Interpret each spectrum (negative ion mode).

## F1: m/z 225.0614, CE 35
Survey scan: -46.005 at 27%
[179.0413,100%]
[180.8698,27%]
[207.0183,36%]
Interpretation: Best ion formula, uncertain: C7H13O8-. A better scan would help confirm this. Much of the strong signal is not assigned to this ion. Retention 431 s.

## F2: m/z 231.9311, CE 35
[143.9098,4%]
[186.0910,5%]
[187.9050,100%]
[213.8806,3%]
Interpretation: Likely inorganic or metal-containing ion. Estimated probability 0.65. Retention 436 s.

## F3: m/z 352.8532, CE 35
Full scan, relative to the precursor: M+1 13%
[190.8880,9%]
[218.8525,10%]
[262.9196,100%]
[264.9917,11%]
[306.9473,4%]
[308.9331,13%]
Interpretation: Likely inorganic or metal-containing ion. A better scan would help confirm this. Estimated probability 0.78. Retention 416 s.

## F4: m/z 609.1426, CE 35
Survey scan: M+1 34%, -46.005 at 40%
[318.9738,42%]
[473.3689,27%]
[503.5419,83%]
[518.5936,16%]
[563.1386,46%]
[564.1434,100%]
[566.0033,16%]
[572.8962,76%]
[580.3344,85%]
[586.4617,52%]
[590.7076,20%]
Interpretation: Best ion formula, uncertain: C27H29O16-. A better scan would help confirm this. Much of the strong signal is not assigned to this ion. Retention 424 s.

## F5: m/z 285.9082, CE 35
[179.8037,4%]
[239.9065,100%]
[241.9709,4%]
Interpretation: Likely inorganic or metal-containing ion. Estimated probability 0.65. Retention 434 s.

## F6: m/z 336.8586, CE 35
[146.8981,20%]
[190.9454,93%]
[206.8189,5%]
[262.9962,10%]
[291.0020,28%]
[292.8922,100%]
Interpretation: Likely inorganic or metal-containing ion. Estimated probability 0.65. Retention 445 s.

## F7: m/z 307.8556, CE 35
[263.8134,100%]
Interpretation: Likely inorganic or metal-containing ion. Estimated probability 0.65. Retention 413 s.

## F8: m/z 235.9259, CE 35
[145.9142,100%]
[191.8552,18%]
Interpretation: Likely inorganic or metal-containing ion. Estimated probability 0.65. The spectrum may be mixed. Retention 422 s.

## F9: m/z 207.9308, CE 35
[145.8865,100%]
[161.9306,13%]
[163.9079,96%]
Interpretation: Likely inorganic or metal-containing ion. Estimated probability 0.65. Retention 395 s.

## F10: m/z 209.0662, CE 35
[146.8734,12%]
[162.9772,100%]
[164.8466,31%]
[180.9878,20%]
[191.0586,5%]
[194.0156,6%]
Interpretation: Composition C7H13O7-; not identified further. A better scan would help confirm this. Much of the strong signal is not assigned to this ion. The spectrum may be mixed. Retention 445 s.

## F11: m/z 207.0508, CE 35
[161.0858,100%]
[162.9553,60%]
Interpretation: Best ion formula, uncertain: C7H11O7-. Much of the strong signal is not assigned to this ion. Retention 425 s.

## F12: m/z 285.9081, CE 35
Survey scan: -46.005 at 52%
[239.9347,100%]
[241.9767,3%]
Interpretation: Likely inorganic or metal-containing ion. Estimated probability 0.65. Retention 403 s.

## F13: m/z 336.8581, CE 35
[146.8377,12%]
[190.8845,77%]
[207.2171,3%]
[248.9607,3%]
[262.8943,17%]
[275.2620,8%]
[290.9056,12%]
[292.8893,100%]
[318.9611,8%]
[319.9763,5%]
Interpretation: Likely inorganic or metal-containing ion. Estimated probability 0.65. Retention 410 s.

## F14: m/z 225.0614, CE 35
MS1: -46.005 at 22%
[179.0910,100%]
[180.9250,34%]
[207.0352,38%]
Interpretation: Best ion formula, uncertain: C7H13O8-. A better scan would help confirm this. Much of the strong signal is not assigned to this ion. Retention 393 s.

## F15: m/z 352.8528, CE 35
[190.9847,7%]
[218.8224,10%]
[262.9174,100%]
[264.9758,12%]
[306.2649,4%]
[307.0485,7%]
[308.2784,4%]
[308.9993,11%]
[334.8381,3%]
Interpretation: Likely inorganic or metal-containing ion. Estimated probability 0.65. Retention 451 s.

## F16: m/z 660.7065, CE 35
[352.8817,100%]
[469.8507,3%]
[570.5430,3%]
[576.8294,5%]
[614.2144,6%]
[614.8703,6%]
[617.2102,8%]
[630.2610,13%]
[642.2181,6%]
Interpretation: Likely inorganic or metal-containing ion. Estimated probability 0.65. Retention 429 s.

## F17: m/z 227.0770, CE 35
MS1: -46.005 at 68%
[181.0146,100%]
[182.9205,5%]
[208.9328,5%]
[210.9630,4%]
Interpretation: Best ion formula, uncertain: C7H15O8-. A better scan would help confirm this. Much of the strong signal is not assigned to this ion. Retention 417 s.

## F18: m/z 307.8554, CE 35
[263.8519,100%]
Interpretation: Likely inorganic or metal-containing ion. Estimated probability 0.65. Retention 450 s.

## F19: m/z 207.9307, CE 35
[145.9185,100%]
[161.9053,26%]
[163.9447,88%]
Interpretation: Likely inorganic or metal-containing ion. Estimated probability 0.65. Retention 429 s.

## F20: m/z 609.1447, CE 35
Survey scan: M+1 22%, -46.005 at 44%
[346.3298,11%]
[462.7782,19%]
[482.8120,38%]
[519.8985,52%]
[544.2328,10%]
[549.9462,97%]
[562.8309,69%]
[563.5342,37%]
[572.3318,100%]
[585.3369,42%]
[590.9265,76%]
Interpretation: Best ion formula, uncertain: C27H29O16-. A better scan would help confirm this. Much of the strong signal is not assigned to this ion. Retention 391 s.

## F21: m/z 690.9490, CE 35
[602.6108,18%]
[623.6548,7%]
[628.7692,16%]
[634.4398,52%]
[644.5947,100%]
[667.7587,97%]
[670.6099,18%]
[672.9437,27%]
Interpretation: Likely inorganic or metal-containing ion. Estimated probability 0.65. The spectrum may be mixed. Retention 439 s.

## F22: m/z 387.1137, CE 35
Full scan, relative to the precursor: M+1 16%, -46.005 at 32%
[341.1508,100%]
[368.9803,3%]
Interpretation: Best ion formula, uncertain: C13H23O13-. A better scan would help confirm this. Much of the strong signal is not assigned to this ion. Retention 388 s.

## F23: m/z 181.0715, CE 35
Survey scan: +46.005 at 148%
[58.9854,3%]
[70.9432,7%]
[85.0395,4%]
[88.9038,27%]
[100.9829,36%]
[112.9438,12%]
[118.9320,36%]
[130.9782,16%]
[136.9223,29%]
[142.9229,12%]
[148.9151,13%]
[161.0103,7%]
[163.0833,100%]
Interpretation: Best ion formula, uncertain: C6H13O6-. Much of the strong signal is not assigned to this ion. Retention 417 s.

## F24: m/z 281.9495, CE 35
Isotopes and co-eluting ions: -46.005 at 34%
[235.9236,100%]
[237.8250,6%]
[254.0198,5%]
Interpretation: Likely inorganic or metal-containing ion. Estimated probability 0.65. Retention 436 s.

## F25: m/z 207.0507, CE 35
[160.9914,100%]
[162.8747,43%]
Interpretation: Composition C7H11O7-; not identified further. A better scan would help confirm this. Much of the strong signal is not assigned to this ion. The spectrum may be mixed. Retention 390 s.

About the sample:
Listed for the study as a whole: Petroselinum crispum, blank sample
Acquired on: LTQ-FT (Thermo Fisher Scientific)
Sample: organism: Petroselinum crispum; tissue: root; treatment: cultivation shelf grown; cultivar: Paramount
Title: LC-MS analysis of parsley
